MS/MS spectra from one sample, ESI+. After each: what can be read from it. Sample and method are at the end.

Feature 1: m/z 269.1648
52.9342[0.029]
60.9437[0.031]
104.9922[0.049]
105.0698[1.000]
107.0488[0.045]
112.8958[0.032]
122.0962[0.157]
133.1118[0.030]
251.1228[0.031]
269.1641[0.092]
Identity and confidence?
[M+H]+ of C17H20N2O; best candidate, uncertain: 1,3-Diphenethylurea, O=C(NCCc1ccccc1)NCCc1ccccc1. (p = 0.65). RT 0.6 min.
Ranked candidates for C17H20N2O [M+H]+: 1,3-Diphenethylurea, O=C(NCCc1ccccc1)NCCc1ccccc1 0.65; something else 0.35
Peaks: 105.0698 = C8H9+; 107.0488 = C7H7O+; 122.0962 = C8H12N+; 269.1641 = C17H21N2O+ (precursor)

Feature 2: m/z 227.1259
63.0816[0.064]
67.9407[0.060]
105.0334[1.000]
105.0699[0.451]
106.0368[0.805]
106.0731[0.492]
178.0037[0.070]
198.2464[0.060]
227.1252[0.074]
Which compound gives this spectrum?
Ion formula C15H16NO+; adduct and structure open. What was isolated is the M+1 isotope of that ion. (p = 0.98). RT 0.6 min.

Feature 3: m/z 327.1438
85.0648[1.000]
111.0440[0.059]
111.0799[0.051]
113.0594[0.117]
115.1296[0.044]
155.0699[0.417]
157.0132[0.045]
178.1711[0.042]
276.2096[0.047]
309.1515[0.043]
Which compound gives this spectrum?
Ion formula probably C16H23O7+. (p = 0.60). RT 0.6 min.
Ranked candidates for C16H22O7 [M+H]+: CC(=O)C1CC1C(=O)OCCOCCOC(=O)C1CC1C(C)=O 0.07; CCC(C)C(=O)OCCCC(=O)OC1C2CC3C(=O)OC1C3O2 0.05; something else 0.88
Peaks: 85.0648 = C5H9O+; 111.0440 = C6H7O2+; 111.0799 = C7H11O+; 113.0594 = C6H9O2+; 155.0699 = C8H11O3+; 157.0132 = C6H5O5+

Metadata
Instrument: Thermo Fusion
Method: positive ion mode
Material: metabolite standards
Run type: standard
Dataset: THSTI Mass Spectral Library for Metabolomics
Keywords: metabolomics, standards
MassIVE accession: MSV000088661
